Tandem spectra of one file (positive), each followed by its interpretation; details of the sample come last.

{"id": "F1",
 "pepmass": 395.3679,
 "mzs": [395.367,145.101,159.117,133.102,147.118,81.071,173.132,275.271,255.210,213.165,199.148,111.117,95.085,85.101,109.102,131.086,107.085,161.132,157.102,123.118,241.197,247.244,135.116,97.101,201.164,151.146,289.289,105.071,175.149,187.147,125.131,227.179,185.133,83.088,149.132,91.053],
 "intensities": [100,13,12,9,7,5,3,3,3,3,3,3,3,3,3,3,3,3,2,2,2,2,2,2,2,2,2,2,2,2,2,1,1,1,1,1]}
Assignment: Ion formula probably C29H47+. Class: Steroids and steroid derivatives. Eluted at 8.2 min.
Possible structures (probability): Ikshusterol, CCC(CCC(C)C1CCC2C3C(O)C=C4CC(O)CCC4(C)C3CCC12C)C(C)C as [M+H-2H2O]+ (0.19); Stigmast-4-ene-3,6-diol, CCC(CCC(C)C1CCC2C3CC(O)C4=CC(O)CCC4(C)C3CCC12C)C(C)C as [M+H-2H2O]+ (0.04); CCC(CCC(C)C1CCC2C3C=CC4=CC=CCC4(C)C3CCC12C)C(C)C as [M+H]+ (0.04); not listed (0.73)
Peaks: 85.101 = C6H13+; 95.085 = C7H11+; 97.101 = C7H13+; 107.085 = C8H11+; 109.102 = C8H13+; 111.117 = C8H15+; 131.086 = C10H11+; 135.116 = C10H15+; 145.101 = C11H13+; 147.118 = C11H15+; 149.132 = C11H17+; 159.117 = C12H15+; 161.132 = C12H17+; 173.132 = C13H17+; 199.148 = C15H19+ loss of C14H28; 201.164 = C15H21+ loss of C14H26; 227.179 = C17H23+ loss of C12H24; 255.210 = C19H27+ loss of C10H20; 289.289 = C21H37+ loss of C8H10; 395.367 = C29H47+ (precursor)

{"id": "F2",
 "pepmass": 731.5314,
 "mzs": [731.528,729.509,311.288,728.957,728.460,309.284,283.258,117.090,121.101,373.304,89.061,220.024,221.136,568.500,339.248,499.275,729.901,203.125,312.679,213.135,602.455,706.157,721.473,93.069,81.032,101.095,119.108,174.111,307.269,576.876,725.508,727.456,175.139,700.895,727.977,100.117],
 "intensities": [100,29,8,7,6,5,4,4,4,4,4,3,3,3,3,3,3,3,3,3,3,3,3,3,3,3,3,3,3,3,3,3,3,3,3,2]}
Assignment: Small ions: 121.101 C9H13+, 93.069 C7H9+. No confident formula. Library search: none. Eluted at 8.4 min.

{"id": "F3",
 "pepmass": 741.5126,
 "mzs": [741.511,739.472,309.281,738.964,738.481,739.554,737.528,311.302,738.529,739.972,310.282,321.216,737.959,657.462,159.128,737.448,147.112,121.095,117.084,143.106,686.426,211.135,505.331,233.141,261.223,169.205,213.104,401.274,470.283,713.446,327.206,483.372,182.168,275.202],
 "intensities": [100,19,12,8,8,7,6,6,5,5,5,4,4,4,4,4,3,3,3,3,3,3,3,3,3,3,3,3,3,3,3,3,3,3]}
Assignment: Small ions: 147.112 C6H15N2O2+, 143.106 C8H15O2+. No confident formula. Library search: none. Eluted at 8.3 min.

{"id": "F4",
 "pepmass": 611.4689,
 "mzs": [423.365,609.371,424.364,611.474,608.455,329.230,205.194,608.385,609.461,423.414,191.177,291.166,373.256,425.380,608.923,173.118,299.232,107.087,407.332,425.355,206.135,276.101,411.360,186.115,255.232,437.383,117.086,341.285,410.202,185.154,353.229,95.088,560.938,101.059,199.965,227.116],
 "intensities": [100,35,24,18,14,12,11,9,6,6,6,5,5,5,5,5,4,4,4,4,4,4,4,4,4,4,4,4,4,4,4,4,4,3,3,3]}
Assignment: Ion formula probably C39H63O5+. This scan alone may not settle the call. Eluted at 8.5 min.

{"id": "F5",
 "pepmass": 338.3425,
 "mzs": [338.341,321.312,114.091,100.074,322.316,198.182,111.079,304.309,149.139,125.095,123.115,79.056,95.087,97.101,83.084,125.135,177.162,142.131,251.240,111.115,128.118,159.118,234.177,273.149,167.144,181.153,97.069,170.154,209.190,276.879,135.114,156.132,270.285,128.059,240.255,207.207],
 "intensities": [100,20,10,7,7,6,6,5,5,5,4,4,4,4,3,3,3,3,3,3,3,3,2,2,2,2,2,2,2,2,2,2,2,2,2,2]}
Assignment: The ion is C22H44NO+. Eluted at 8.2 min.

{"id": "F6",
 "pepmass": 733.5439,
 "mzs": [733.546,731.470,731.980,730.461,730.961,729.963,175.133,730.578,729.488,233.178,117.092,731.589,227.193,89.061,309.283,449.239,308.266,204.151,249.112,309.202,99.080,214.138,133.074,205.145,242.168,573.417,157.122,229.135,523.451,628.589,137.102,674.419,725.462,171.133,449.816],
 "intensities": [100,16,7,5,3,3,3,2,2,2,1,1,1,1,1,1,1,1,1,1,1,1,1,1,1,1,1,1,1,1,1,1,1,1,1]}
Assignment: Ion formula probably C38H78NaO11+. This ion alone may not settle the call. Eluted at 8.2 min.

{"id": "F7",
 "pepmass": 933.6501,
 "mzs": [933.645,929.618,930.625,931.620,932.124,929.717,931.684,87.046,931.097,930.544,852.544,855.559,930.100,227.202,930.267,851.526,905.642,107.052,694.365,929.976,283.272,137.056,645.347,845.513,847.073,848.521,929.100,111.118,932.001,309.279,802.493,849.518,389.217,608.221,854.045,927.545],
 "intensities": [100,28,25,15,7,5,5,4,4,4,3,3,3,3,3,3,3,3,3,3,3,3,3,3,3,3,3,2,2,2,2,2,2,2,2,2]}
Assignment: Ion formula probably C48H94NaO15+. This ion alone may not settle the call. Eluted at 8.6 min.

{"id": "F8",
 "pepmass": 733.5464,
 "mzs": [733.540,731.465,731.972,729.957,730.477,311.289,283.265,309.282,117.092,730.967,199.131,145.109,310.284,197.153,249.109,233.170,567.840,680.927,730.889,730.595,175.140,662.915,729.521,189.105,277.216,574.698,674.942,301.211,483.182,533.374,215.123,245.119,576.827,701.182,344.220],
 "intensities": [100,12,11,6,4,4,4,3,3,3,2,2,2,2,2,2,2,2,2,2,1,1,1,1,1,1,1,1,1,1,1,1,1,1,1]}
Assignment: Ion formula probably C38H78NaO11+. This ion alone may not settle the call. Eluted at 8.3 min.

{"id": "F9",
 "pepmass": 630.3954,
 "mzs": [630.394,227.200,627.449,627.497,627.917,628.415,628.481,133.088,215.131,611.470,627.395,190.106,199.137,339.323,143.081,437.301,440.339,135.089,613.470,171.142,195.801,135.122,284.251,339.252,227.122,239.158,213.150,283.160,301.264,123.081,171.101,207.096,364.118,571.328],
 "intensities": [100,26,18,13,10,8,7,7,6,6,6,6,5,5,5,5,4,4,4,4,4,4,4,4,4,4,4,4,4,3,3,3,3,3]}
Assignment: Small ions: 171.101 C9H15O3+, 143.081 C6H11N2O2+. No confident formula. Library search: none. Eluted at 8.3 min.

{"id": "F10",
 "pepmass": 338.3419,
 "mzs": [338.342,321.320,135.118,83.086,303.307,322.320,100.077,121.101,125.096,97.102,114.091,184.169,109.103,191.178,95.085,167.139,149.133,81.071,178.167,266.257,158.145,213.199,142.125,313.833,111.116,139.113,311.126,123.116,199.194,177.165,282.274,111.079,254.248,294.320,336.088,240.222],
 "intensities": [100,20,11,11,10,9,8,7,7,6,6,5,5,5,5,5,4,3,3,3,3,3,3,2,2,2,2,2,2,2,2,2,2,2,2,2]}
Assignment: The ion is C22H44NO+. Eluted at 8.2 min.

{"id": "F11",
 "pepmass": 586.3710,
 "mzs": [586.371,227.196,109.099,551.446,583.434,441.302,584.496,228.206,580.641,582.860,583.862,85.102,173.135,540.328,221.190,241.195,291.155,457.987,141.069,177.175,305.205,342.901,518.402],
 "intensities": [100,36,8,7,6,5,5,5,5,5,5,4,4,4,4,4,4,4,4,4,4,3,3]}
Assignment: Ion formula probably C27H57NO10P+. Eluted at 8.4 min.

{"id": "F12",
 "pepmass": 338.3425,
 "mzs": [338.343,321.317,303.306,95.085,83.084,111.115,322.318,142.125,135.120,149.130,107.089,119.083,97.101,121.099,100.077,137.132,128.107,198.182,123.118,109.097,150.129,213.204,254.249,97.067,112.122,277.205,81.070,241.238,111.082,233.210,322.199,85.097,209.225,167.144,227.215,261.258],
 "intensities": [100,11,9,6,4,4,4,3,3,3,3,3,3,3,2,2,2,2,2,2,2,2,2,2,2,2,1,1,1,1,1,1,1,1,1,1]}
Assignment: The ion is C22H44NO+. Eluted at 8.2 min.

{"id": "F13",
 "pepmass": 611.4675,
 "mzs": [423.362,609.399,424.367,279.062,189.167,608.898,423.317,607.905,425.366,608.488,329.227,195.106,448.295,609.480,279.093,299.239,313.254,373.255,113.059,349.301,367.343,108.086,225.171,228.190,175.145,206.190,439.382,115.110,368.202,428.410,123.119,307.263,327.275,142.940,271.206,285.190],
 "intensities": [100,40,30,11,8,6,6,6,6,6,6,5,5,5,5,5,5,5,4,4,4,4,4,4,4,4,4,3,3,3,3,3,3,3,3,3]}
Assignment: Ion formula probably C39H63O5+. Eluted at 8.5 min.
Peaks: 113.059 = C6H9O2+; 329.227 = C25H29+; 423.362 = C30H47O+ loss of C9H16O4

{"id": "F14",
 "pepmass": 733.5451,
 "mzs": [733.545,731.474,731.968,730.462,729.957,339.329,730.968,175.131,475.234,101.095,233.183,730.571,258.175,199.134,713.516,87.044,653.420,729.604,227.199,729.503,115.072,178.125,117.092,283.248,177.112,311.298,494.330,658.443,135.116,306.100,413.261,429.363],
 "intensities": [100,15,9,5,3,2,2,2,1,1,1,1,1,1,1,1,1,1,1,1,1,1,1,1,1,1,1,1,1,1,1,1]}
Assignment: Ion formula probably C38H78NaO11+. This ion alone may not settle the call. Eluted at 8.2 min.

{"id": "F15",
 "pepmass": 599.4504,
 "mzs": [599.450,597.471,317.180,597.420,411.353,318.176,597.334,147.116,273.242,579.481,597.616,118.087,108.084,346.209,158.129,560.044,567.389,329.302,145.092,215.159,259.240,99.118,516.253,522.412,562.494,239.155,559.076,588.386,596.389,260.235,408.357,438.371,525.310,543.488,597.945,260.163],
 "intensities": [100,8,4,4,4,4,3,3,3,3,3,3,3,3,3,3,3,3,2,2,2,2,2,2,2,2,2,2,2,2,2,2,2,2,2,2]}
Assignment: Small ions: 147.116 C11H15+, 118.087 C5H12NO2+. No confident formula. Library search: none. Eluted at 8.5 min.

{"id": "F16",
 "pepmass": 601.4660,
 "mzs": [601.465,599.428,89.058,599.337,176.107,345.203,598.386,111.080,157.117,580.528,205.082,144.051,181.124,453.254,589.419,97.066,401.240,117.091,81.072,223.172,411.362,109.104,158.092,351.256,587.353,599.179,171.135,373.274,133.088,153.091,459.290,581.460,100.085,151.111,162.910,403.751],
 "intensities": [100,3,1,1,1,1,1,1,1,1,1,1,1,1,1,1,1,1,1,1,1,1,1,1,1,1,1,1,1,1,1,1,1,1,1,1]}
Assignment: Ion formula probably C32H66NaO8+. This ion alone may not settle the call. Eluted at 8.3 min.
